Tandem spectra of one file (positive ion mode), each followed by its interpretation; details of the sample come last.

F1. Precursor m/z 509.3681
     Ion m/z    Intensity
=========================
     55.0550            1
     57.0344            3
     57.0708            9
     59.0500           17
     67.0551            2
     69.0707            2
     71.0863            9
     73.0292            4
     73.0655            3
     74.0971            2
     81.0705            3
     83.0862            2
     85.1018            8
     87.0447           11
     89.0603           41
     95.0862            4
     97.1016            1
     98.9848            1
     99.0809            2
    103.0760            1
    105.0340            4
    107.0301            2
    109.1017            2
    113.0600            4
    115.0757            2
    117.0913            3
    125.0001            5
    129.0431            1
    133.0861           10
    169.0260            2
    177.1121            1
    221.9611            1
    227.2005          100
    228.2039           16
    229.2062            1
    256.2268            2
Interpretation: Fragments: 227.2005 C14H27O2+, 89.0603 C4H9O2+, 59.0500 C3H7O+. Best ion formula, uncertain: C26H53O9+. (p = 0.77). It comes off at 24.8 min.

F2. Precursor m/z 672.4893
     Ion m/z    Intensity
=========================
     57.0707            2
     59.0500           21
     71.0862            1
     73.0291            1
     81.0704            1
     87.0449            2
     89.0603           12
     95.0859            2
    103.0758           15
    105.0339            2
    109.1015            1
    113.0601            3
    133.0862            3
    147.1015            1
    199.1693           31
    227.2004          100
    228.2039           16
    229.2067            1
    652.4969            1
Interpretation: Assigned ions: 227.2004 C14H27O2+, 199.1693 C12H23O2+, 103.0758 C5H11O2+, 89.0603 C4H9O2+, 59.0500 C3H7O+. Tentatively CCCCCCCCCCCC(=O)OCCOCCOCCOCCOCCOCCOCCOCCOCCOCCOC or a related isomer (C33H66O12, [M+NH4]+). Class: Fatty Acyls. (p = 0.70). It comes off at 24.9 min.
Candidates for C33H66O12 [M+NH4]+, with the chance of each: CCCCCCCCCCCC(=O)OCCOCCOCCOCCOCCOCCOCCOCCOCCOCCOC: 0.70; other: 0.30

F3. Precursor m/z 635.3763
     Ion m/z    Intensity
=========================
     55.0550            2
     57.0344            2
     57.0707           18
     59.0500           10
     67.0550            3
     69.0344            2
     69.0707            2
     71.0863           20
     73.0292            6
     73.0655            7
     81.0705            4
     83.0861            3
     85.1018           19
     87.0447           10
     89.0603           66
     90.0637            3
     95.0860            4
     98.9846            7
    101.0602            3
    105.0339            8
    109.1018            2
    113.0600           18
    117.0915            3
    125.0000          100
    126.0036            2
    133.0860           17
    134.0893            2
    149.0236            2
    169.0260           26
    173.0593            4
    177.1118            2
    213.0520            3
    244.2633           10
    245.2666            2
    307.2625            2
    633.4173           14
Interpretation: Tentatively CCCCCCCCCCCC(=O)OCCOCCOCCOCCOCCOCCOCCOCCOCCO or a related isomer (C30H60O11, [M+K]+). Class: Fatty Acyls. Another ion of the same compound would help confirm this. (p = 0.53). It comes off at 24.9 min.

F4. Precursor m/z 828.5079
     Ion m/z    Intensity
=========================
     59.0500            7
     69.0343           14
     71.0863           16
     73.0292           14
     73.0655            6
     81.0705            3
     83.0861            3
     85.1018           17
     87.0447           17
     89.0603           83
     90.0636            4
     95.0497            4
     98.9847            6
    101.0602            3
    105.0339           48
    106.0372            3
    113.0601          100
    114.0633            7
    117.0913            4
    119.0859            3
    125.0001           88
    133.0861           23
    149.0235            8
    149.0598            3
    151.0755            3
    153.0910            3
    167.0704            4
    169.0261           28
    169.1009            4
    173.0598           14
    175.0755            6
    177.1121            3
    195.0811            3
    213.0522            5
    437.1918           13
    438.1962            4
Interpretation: Small ions: 89.0603 C4H9O2+, 87.0447 C4H7O2+, 85.1018 C6H13+, 73.0292 C3H5O2+, 71.0863 C5H11+. Commonly read as 89.0603 (polyethylene glycol unit), though other structures fit. It comes off at 24.9 min.

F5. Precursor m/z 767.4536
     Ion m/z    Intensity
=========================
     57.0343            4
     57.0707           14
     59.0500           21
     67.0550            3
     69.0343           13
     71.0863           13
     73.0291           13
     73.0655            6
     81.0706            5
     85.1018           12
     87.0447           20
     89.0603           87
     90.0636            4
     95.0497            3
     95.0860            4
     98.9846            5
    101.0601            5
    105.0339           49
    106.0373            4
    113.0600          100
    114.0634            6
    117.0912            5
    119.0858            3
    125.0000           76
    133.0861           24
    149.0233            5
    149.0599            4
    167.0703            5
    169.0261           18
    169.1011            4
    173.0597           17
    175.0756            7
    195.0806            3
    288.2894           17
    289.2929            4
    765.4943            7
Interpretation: Small ions: 89.0603 C4H9O2+, 87.0447 C4H7O2+, 73.0291 C3H5O2+, 59.0500 C3H7O+, 57.0707 C4H9+. Commonly read as 89.0603 (polyethylene glycol unit), though other structures fit. It comes off at 24.9 min.

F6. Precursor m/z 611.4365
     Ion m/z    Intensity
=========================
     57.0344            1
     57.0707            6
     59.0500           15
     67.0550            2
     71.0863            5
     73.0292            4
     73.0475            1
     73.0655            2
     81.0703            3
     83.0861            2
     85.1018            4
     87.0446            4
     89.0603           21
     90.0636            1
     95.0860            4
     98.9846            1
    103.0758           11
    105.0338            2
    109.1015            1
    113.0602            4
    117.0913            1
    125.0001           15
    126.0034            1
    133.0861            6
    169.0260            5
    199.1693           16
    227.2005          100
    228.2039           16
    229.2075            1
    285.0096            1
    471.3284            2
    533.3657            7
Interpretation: Main product ions: 533.3657 C28H53O9+, 227.2005 C14H27O2+, 199.1693 C12H23O2+, 103.0758 C5H11O2+, 89.0603 C4H9O2+, 59.0500 C3H7O+. Tentatively CCCCCCCCCCCC(=O)OCCOCCOCCOCCOCCOCCOCCOCCOCCOC or a related isomer (C31H62O11, [M+H]+). (p = 0.68). It comes off at 24.9 min.
Candidates for C31H62O11 [M+H]+, with the chance of each: CCCCCCCCCCCC(=O)OCCOCCOCCOCCOCCOCCOCCOCCOCCOC: 0.68; other: 0.32

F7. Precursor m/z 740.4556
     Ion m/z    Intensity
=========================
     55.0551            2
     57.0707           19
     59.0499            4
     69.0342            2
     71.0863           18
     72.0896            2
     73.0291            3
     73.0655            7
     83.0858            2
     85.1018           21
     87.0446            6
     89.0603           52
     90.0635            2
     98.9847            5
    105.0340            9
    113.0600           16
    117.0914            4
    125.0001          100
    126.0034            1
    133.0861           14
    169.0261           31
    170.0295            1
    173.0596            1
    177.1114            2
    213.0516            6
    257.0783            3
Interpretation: Small ions: 89.0603 C4H9O2+, 87.0446 C4H7O2+, 85.1018 C6H13+, 71.0863 C5H11+, 57.0707 C4H9+. Commonly read as 89.0603 (polyethylene glycol unit), though other structures fit. Ranked ion formulas (unconfirmed): C37H67NNaO12+ (100% of fragment height). It comes off at 24.9 min.

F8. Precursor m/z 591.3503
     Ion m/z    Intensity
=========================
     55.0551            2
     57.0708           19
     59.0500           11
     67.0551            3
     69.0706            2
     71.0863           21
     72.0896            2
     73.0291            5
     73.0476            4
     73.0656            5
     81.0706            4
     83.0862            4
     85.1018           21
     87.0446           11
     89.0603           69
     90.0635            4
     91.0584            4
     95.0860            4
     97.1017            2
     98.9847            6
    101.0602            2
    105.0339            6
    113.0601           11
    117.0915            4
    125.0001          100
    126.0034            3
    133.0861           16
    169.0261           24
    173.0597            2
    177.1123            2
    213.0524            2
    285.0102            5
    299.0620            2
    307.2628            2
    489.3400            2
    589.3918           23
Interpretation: Tentatively CCCCCCCCCCCC(=O)OCCOCCOCCOCCOCCOCCOCCOCCO or a related isomer (C28H56O10, [M+K]+). Class: Fatty Acyls. Another ion of the same compound would help confirm this. (p = 0.57). It comes off at 24.9 min.

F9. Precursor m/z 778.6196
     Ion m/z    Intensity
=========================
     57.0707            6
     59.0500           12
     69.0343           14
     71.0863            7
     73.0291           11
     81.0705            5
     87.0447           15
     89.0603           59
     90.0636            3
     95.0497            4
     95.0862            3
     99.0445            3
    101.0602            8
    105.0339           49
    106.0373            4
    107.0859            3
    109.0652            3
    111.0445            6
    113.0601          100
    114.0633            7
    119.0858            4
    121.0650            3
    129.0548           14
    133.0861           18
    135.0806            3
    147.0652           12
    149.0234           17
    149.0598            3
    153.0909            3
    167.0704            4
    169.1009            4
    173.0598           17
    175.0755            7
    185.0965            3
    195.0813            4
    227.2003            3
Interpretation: Small ions: 89.0603 C4H9O2+, 87.0447 C4H7O2+, 73.0291 C3H5O2+, 71.0863 C5H11+, 59.0500 C3H7O+. Commonly read as 89.0603 (polyethylene glycol unit), though other structures fit. It comes off at 24.9 min.

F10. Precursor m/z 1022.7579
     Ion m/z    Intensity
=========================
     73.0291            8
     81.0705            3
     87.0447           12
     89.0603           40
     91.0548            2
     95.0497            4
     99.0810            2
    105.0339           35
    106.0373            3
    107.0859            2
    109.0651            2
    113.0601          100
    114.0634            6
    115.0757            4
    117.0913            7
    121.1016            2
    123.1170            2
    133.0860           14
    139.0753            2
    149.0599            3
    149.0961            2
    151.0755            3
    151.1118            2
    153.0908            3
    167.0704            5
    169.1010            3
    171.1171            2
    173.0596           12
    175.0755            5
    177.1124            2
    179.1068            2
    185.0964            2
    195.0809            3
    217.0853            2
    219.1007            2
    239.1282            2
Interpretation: Best ion formula, uncertain: C51H108NO18+. This spectrum alone may not be enough to confirm it. (p = 0.61). It comes off at 24.9 min.

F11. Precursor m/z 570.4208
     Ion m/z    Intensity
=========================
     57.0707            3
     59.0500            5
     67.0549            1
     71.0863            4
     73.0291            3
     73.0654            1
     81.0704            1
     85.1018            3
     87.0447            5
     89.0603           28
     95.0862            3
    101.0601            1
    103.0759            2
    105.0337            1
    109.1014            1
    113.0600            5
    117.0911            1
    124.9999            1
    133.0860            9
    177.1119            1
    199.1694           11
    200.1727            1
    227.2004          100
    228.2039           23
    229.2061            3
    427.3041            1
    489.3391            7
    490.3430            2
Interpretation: Peaks explained: 489.3391 C26H49O8+, 227.2004 C14H27O2+, 199.1694 C12H23O2+, 89.0603 C4H9O2+, 87.0447 C4H7O2+, 59.0500 C3H7O+. Tentatively CCCCCCCCCCCC(=O)OCCOCCOCCOCCOCCOCCOCCOCCO or a related isomer (C28H56O10, [M+NH4]+). Class: Fatty Acyls. (p = 0.52). It comes off at 25.0 min.
Candidates for C28H56O10 [M+NH4]+, with the chance of each: CCCCCCCCCCCC(=O)OCCOCCOCCOCCOCCOCCOCCOCCO: 0.45; other: 0.55

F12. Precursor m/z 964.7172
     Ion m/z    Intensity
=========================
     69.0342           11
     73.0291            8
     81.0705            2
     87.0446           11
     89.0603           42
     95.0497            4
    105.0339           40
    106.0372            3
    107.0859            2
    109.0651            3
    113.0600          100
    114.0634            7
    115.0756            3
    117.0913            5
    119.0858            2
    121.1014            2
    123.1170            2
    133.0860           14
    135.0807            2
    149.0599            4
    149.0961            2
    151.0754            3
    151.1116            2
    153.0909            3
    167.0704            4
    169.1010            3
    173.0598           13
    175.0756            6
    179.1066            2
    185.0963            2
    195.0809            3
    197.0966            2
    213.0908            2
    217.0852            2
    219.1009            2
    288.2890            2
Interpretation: Small ions: 89.0603 C4H9O2+, 87.0446 C4H7O2+, 73.0291 C3H5O2+. Commonly read as 89.0603 (polyethylene glycol unit), though other structures fit. It comes off at 25.0 min.

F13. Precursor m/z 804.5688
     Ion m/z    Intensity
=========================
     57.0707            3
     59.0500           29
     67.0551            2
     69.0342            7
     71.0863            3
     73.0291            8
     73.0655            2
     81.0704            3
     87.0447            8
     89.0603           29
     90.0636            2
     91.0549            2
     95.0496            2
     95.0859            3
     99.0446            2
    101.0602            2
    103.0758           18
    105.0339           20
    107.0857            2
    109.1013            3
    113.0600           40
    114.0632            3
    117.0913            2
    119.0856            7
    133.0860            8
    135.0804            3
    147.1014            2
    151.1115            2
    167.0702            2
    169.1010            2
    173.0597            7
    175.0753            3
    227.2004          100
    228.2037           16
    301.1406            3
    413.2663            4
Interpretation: Fragments: 227.2004 C14H27O2+, 113.0600 C6H9O2+, 89.0603 C4H9O2+. Tentatively CCCCCCCCCCCC(=O)OCCOCCOCCOCCOCCOCCOCCOCCOCCOCCOCCOCCOCCOC or a related isomer (C39H78O15, [M+NH4]+). (p = 0.69). It comes off at 25.0 min.
Candidates for C39H78O15 [M+NH4]+, with the chance of each: CCCCCCCCCCCC(=O)OCCOCCOCCOCCOCCOCCOCCOCCOCCOCCOCCOCCOCCOC: 0.69; other: 0.31

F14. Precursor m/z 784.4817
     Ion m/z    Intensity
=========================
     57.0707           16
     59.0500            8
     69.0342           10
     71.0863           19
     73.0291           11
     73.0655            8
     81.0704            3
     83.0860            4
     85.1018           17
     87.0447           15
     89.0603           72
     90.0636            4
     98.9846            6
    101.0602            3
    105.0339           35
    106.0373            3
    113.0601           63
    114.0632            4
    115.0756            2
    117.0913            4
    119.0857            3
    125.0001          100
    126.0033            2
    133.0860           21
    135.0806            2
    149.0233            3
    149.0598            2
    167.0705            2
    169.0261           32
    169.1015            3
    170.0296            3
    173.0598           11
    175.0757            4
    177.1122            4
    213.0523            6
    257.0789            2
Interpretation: Small ions: 89.0603 C4H9O2+, 87.0447 C4H7O2+, 85.1018 C6H13+, 71.0863 C5H11+, 57.0707 C4H9+. Commonly read as 89.0603 (polyethylene glycol unit), though other structures fit. It comes off at 25.0 min.

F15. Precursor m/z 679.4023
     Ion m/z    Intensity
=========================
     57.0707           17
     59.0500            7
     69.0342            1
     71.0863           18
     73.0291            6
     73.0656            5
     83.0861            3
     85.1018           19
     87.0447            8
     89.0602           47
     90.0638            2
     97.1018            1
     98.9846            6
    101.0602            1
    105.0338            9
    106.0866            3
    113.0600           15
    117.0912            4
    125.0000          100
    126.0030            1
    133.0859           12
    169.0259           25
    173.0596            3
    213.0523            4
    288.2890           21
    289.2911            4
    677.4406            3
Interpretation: Tentatively CCCCCCCCCCCC(=O)OCCOCCOCCOCCOCCOCCOCCOCCOCCOCCO or a related isomer (C32H64O12, [M+K]+). Class: Fatty Acyls. Another ion of the same compound would help confirm this. (p = 0.63). It comes off at 25.0 min.

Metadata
Source: Theonella swinhoei
MS platform: Q Exactive
Strain: yellow chemotype
Data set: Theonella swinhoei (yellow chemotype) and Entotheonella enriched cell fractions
